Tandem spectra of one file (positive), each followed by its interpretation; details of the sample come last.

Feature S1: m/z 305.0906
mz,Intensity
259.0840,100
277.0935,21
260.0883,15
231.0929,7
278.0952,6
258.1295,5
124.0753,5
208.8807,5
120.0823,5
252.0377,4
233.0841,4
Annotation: Formula candidates: C15H14FN2O4+ (score 0.12, explains 52%). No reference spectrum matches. RT 2.5 min.

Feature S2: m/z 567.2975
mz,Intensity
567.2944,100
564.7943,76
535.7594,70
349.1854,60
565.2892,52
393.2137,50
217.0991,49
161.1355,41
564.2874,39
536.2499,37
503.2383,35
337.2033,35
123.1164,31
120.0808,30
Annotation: By mass alone: 123.1164 C9H15+, 120.0808 C8H10N+. Often a marker: 120.0808 (phenylalanine immonium); isomers are possible. No formula scored well. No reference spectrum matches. RT 2.6 min.

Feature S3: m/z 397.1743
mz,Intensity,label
107.0497,100,C7H7O+
147.0674,62,C9H9NO+•
146.0601,60,C9H8NO+
194.1171,52,C11H16NO2+
160.0760,48,C10H10NO+
204.1026,43,C12H14NO2+
158.0607,41,C10H8NO+
203.0593,38,
165.0912,38,C10H13O2+
119.0491,35,C8H7O+
115.9587,32,
161.0968,32,C11H13O+
133.9693,30,
176.1081,29,
Annotation: Ion formula probably C22H25N2O5+. RT 3.2 min.

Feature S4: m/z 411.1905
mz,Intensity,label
351.1699,100,C21H23N2O3+ loss of C2H4O2
190.0867,98,C11H12NO2+
352.1664,20,C22H24O4+•
191.0906,13,
339.2165,12,
144.0794,11,
131.0729,10,
261.1042,8,
409.1453,8,
367.1413,7,
409.1786,7,
163.0361,7,
351.2171,7,
164.0752,6,
Annotation: Likely formula C23H26N2O5 ([M+H]+, ion C23H27N2O5+). RT 3.4 min.
Chance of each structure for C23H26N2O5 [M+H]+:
COC(=O)C(CCc1ccccc1)NC1CCc2ccccc2N(CC(=O)O)C1=O (in silico) 19%
Quinaprilat, CC(NC(CCc1ccccc1)C(=O)O)C(=O)N1Cc2ccccc2CC1C(=O)O 8%
none of these 73%

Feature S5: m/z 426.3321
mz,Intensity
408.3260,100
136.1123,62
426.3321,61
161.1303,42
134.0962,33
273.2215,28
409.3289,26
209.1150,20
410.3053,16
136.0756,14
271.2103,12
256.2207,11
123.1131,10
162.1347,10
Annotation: By mass alone: 136.1123 C9H14N+, 136.0756 C8H10NO+, 134.0962 C9H12N+. No formula scored well. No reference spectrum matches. RT 4.4 min.

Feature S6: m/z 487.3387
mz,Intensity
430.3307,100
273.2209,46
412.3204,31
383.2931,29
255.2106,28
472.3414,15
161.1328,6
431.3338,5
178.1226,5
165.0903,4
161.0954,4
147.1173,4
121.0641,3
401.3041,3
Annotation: Ion formula probably C30H47O5+. The call may need more than this one scan. RT 4.7 min.

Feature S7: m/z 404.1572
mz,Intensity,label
259.0872,100,C17H11N2O+
277.0971,88,C17H13N2O2+
278.1000,24,
260.0934,16,
305.0893,16,
287.0805,10,C18H11N2O2+
289.9444,6,
349.1873,6,
91.0547,5,C7H7+
358.1596,4,
145.0992,4,
279.1049,4,
95.0471,4,
306.0944,4,
Annotation: Likely formula C23H21N3O4 ([M+H]+, ion C23H22N3O4+). RT 5.3 min.

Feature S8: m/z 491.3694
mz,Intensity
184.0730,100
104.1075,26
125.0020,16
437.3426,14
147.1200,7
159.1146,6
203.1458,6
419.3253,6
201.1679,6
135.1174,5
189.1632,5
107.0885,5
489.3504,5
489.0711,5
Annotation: By mass alone: 135.1174 C10H15+, 104.1075 C5H14NO+. Often a marker: 104.1075 (choline); isomers are possible. No formula scored well. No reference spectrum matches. RT 6.6 min.

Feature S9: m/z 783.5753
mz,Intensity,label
357.2790,100,C24H37O2+
355.2629,45,C24H35O2+
358.2818,22,
373.2738,21,C24H37O3+
337.2524,13,C24H33O+
356.2665,9,
339.2658,7,
313.2728,7,C19H37O3+
374.2775,7,
338.2533,5,
221.1525,5,C14H21O2+
215.1796,4,C16H23+
243.2124,3,
359.2852,3,
Annotation: [M+H]+ of C48H78O8; a weak lead is CC(CCC(=O)O)C1CCC2C3C(O)CC4CC(OC(=O)CCC(C)C5CCC6C7C(O)CC8CC(O)CCC8(C)C7CC(O)C56C)CCC4(C)C3CCC12C or something close to it. RT 6.8 min.
Chance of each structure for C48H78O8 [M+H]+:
CC(CCC(=O)O)C1CCC2C3C(O)CC4CC(OC(=O)CCC(C)C5CCC6C7C(O)CC8CC(O)CCC8(C)C7CC(O)C56C)CCC4(C)C3CCC12C 21%
CC(CCC(=O)OC1CCC2(C)C(C1)CC(O)C1C2CC(O)C2(C)C(C(C)CCC(=O)O)CCC12)C1CCC2C3CCC4CC(O)CCC4(C)C3CC(O)C12C 10%
CC(CCC(=O)OC1CCC2(C)C(C1)CC(O)C1C2CC(O)C2(C)C(C(C)CCC(=O)O)CCC12)C1CCC2C3C(O)CC4CC(O)CCC4(C)C3CCC12C 7%
none of these 62%

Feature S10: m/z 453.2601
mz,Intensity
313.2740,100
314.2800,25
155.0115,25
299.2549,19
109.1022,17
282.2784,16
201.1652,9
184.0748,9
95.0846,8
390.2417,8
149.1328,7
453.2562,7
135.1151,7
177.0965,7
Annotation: Ion formula probably C21H42O8P+. This scan alone may not settle the call. RT 7.0 min.

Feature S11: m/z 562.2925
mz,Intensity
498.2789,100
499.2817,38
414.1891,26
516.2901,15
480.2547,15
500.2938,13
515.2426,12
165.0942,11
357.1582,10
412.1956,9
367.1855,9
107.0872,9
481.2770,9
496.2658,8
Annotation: Neutral losses: CH2O2 to 516.2901, CH2O2 + H2O to 498.2789. No formula scored well. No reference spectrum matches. RT 9.6 min.

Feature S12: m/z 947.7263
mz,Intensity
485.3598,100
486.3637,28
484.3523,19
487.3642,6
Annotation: Ion formula probably C58H100NaO8+. This ion alone may not settle the call. RT 10.5 min.

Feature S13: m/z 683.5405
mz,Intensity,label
353.2664,100,
354.2705,32,
351.2450,10,
351.2906,10,C22H39O3+
184.0716,6,
355.2710,6,
573.4713,6,C33H65O7+
571.4691,6,
313.2768,5,
229.0378,4,
485.3600,4,
331.2215,4,
179.0651,4,
245.0889,4,
Annotation: Composition C38H76NaO8+; not identified further. This scan alone may not settle the call. RT 10.5 min.

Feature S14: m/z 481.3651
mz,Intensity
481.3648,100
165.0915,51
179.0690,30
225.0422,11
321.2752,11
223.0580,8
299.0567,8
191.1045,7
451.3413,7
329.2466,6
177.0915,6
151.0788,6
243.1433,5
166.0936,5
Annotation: Likely siloxane background ion. This scan alone may not settle the call. RT 10.6 min.

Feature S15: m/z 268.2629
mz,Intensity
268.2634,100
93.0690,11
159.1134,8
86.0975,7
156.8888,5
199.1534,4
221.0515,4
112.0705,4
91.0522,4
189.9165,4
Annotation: Ion formula probably C17H34NO+. This scan alone may not settle the call. RT 10.6 min.

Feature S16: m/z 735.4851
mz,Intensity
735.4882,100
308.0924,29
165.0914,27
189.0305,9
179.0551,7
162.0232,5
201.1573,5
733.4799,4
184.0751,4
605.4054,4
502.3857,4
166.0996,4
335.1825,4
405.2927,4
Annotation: By mass alone: 165.0914 C10H13O2+. No formula scored well. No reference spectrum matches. RT 10.7 min.

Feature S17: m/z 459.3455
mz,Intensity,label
165.0909,100,C10H13O2+
205.1211,20,C13H17O2+
203.1058,15,C13H15O2+
177.0906,14,C11H13O2+
123.0794,11,C8H11O+
109.1045,10,
161.1350,9,
166.0941,8,
149.0923,8,
191.1079,7,
95.0847,7,C7H11+
179.0693,6,C10H11O3+
147.1187,6,
203.1755,6,
Annotation: Ion formula probably C29H47O4+. The call may need more than this one scan. RT 11.3 min.

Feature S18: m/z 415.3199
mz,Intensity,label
253.1952,100,C19H25+
271.2052,52,C19H27O+
157.1016,35,C12H13+
159.1181,25,
149.0958,24,C10H13O+
147.1179,23,
254.1996,18,
121.1006,17,C9H13+
161.1341,14,
255.2088,12,
197.1316,12,C15H17+
273.2193,11,
175.1147,11,
272.2112,11,
Annotation: Composition C27H43O3+; not identified further. This scan alone may not settle the call. RT 12.0 min.
Chance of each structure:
diosgenin, CC1CCC2(OC1)OC1CC3C4CC=C5CC(O)CCC5(C)C4CCC3(C)C1C2C as [M+H]+ 18%
Pseudodiosgenin, CC1=C(CCC(C)CO)OC2CC3C4CC=C5CC(O)CCC5(C)C4CCC3(C)C12 as [M+H]+ 8%
3beta-HYDROXYISOALLOSPIROST-9(11)-ENE, CC1CCC2(OC1)OC1CC3C4CCC5CC(O)CCC5(C)C4=CCC3(C)C1C2C as [M+H]+ 6%
5beta-spirostan-1beta,3alpha-diol, CC1CCC2(OC1)OC1CC3C4CCC5CC(O)CC(O)C5(C)C4CCC3(C)C1C2C as [M+H-H2O]+ 4%
none of these 64%

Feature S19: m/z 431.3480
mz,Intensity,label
191.1067,100,C12H15O2+
151.0759,81,C9H11O2+
189.0906,22,C12H13O2+
164.0832,17,C10H12O2+•
192.1105,13,
152.0801,8,
177.0924,6,
165.0886,6,
163.0747,6,C10H11O2+
205.1266,6,
231.1345,5,
163.1131,5,
203.1056,5,C13H15O2+
123.0792,5,
Annotation: Ion formula probably C28H47O3+. Likely class: Prenol lipids. RT 13.0 min.
Chance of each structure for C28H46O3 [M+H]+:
Cc1c(O)cc2c(c1C)OC(C)(CCCC(C)CCCC(C)CCCC(C)C=O)CC2 (in silico) 13%
Cc1c(O)cc2c(c1C)OC(C)(CCCC(C)CCCC(C)CCC1OC1(C)C)CC2 (in silico) 4%
none of these 83%

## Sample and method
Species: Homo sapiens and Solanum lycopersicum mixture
MS platform: maXis
Extract: 70/30 methanol/water, SPE Oasis HLB
Serum percent: 25
Material: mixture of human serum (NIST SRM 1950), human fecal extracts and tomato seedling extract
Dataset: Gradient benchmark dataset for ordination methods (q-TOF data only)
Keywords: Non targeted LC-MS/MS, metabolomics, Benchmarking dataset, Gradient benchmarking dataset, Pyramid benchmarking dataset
